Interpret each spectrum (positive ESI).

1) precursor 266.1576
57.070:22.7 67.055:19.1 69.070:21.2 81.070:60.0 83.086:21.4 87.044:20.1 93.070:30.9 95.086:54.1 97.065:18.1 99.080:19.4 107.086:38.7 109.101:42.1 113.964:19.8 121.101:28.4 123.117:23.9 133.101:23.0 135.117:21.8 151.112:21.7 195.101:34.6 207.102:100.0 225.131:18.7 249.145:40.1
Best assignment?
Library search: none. No confident formula. Fragments with one fitting formula: 135.117 C10H15+, 133.101 C10H13+, 123.117 C9H15+, 109.101 C8H13+, 107.086 C8H11+, 95.086 C7H11+, 93.070 C7H9+, 83.086 C6H11+, 81.070 C6H9+, 69.070 C5H9+, 67.055 C5H7+, 57.070 C4H9+. RT = 265 s

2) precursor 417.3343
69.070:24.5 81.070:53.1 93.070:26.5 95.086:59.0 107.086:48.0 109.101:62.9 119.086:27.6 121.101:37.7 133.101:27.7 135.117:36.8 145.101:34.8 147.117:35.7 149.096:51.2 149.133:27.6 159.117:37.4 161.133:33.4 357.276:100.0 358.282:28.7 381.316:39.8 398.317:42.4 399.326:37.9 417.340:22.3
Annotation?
Ion formula C27H45O3+; adduct and structure open. Class: Steroids and steroid derivatives. Confidence 1.00. RT = 277 s.
Peak formulas, by exact mass: 417.340 precursor; 399.326 C27H43O2+; 398.317 C27H42O2+•; 381.316 C27H41O+; 161.133 C12H17+; 159.117 C12H15+; 149.133 C11H17+; 149.096 C10H13O+; 147.117 C11H15+; 145.101 C11H13+; 135.117 C10H15+; 133.101 C10H13+; 119.086 C9H11+; 109.101 C8H13+; 107.086 C8H11+; 95.086 C7H11+; 93.070 C7H9+; 81.070 C6H9+; 69.070 C5H9+
Chance of each structure for C27H44O3 [M+H]+: Secalciferol, C=C1CCC(O)CC1=CC=C1CCCC2(C)C1CCC2C(C)CCC(O)C(C)(C)O, p=0.11; epoxy-7alpha-hydroxycholesterol, CC(CCC1OC1(C)C)C1CCC2C3C(O)C=C4CC(O)CCC4(C)C3CCC12C, p=0.04; Calcitriol, C=C1C(=CC=C2CCCC3(C)C2CCC3C(C)CCCC(C)(C)O)CC(O)CC1O, p=0.03; other, p=0.82

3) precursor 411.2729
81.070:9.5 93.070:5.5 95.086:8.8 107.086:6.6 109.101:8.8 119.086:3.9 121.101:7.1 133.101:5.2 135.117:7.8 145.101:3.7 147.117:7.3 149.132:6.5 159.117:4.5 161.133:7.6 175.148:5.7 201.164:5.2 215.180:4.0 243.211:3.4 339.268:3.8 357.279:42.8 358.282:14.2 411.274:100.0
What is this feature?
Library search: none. No confident formula. Fragments with one fitting formula: 161.133 C12H17+, 159.117 C12H15+, 149.132 C11H17+, 147.117 C11H15+, 145.101 C11H13+, 135.117 C10H15+, 133.101 C10H13+, 119.086 C9H11+, 109.101 C8H13+, 107.086 C8H11+, 95.086 C7H11+, 93.070 C7H9+, 81.070 C6H9+. RT = 279 s

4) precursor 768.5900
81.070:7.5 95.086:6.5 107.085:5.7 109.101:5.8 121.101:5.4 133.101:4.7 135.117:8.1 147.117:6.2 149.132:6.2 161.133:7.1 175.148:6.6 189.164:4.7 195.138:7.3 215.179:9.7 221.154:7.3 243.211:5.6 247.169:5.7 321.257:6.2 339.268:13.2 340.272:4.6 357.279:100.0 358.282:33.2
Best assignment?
Tentative composition C48H79O7+. What was isolated is the M+1 isotope of that ion. Confidence 0.65. RT = 298 s

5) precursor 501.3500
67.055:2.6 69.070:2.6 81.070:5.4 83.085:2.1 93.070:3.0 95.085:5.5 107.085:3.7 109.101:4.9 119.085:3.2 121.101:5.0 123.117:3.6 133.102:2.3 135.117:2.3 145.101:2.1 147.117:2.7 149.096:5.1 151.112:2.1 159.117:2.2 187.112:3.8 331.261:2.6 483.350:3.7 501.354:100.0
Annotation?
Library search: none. No confident formula. Fragments with one fitting formula: 159.117 C12H15+, 147.117 C11H15+, 145.101 C11H13+, 135.117 C10H15+, 133.102 C10H13+, 123.117 C9H15+, 119.085 C9H11+, 109.101 C8H13+, 107.085 C8H11+, 95.085 C7H11+, 93.070 C7H9+, 83.085 C6H11+, 81.070 C6H9+, 69.070 C5H9+, 67.055 C5H7+. RT = 308 s

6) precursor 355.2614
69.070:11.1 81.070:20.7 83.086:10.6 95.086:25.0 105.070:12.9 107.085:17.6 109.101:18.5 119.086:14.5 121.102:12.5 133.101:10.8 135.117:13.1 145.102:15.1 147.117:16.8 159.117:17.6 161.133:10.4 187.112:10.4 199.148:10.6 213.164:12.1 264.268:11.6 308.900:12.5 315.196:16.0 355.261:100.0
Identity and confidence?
Ion C24H35O2+, likely [M+H-2H2O]+ of C24H38O4; structure open. Class: Steroids and steroid derivatives. Confidence 0.74. RT = 327 s.
Peak formulas, by exact mass: 355.261 precursor; 213.164 C16H21+; 199.148 C15H19+; 187.112 C13H15O+; 161.133 C12H17+; 159.117 C12H15+; 147.117 C11H15+; 145.102 C11H13+; 135.117 C10H15+; 133.101 C10H13+; 119.086 C9H11+; 109.101 C8H13+; 107.085 C8H11+; 105.070 C8H9+; 95.086 C7H11+; 83.086 C6H11+; 81.070 C6H9+; 69.070 C5H9+
Chance of each structure for C24H38O4 [M+H-2H2O]+: CC(CCC(=O)O)C1CCC2C3C(O)CC4CCC=CC4(C)C3CC(O)C12C, p=0.05; Apocholic acid, CC(CCC(=O)O)C1CCC2=C3CCC4CC(O)CCC4(C)C3CC(O)C21C, p=0.05; other, p=0.90

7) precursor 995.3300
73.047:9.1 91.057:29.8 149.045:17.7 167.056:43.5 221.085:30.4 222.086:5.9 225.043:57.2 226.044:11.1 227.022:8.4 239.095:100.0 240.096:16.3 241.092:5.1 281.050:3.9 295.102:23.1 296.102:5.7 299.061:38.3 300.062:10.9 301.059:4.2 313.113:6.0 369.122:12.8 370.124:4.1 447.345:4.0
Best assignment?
Likely siloxane background ion. Confidence 0.95. RT = 345 s

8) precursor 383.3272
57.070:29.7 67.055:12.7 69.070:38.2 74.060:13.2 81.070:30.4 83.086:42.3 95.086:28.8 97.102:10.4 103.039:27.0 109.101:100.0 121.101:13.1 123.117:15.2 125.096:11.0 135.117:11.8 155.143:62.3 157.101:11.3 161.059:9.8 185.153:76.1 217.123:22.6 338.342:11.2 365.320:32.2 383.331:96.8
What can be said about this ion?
Ion formula C27H43O+; adduct and structure open. Class: Steroids and steroid derivatives. A better scan would help confirm this. Confidence 0.91. RT = 350 s.
Peak formulas, by exact mass: 383.331 precursor; 365.320 C27H41+; 157.101 C12H13+; 155.143 C10H19O+; 135.117 C10H15+; 125.096 C8H13O+; 123.117 C9H15+; 109.101 C8H13+; 97.102 C7H13+; 95.086 C7H11+; 83.086 C6H11+; 81.070 C6H9+; 69.070 C5H9+; 67.055 C5H7+; 57.070 C4H9+

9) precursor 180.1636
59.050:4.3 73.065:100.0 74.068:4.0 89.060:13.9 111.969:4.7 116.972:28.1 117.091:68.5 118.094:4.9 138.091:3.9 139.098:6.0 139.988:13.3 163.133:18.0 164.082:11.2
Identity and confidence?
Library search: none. No confident formula. RT = 354 s

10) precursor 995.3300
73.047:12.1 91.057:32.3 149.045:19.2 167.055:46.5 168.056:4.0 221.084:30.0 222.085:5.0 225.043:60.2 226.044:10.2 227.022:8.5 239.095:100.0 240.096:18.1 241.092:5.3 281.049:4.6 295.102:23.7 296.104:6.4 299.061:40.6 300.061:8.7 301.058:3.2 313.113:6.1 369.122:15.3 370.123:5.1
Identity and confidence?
Likely siloxane background ion. Confidence 0.95. RT = 366 s

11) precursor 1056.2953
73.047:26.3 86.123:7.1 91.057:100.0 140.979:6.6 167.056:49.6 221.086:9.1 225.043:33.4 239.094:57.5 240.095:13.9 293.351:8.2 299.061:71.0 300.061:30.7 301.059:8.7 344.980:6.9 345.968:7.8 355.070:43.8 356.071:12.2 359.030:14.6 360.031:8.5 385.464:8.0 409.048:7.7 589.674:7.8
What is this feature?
Likely siloxane background ion. Confidence 0.95. RT = 392 s

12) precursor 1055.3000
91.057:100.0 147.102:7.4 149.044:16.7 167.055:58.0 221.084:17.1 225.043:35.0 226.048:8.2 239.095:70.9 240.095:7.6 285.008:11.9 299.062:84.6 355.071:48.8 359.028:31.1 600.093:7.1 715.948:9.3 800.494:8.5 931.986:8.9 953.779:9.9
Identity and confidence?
Likely siloxane background ion. Confidence 0.95. RT = 403 s

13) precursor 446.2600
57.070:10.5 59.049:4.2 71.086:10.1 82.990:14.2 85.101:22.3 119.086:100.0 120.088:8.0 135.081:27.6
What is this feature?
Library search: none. No confident formula. Fragments with one fitting formula: 119.086 C9H11+, 85.101 C6H13+, 71.086 C5H11+, 57.070 C4H9+. RT = 415 s

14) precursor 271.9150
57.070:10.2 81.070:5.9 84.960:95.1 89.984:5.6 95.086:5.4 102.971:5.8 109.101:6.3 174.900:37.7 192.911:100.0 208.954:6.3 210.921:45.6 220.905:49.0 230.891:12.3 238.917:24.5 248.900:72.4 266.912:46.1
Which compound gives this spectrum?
Likely inorganic or metal-containing ion. Confidence 0.80. RT = 540 s

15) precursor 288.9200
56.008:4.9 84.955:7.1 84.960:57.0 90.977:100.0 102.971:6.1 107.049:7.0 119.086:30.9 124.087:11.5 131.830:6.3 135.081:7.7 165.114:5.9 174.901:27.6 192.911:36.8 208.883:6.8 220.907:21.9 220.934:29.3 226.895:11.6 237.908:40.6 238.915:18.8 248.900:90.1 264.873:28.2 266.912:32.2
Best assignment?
Likely inorganic or metal-containing ion. Confidence 0.80. RT = 540 s

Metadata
Sample origin: Rattus norvegicus
MS platform: Q Exactive
Material: feces
Data set: ONR RatStudy
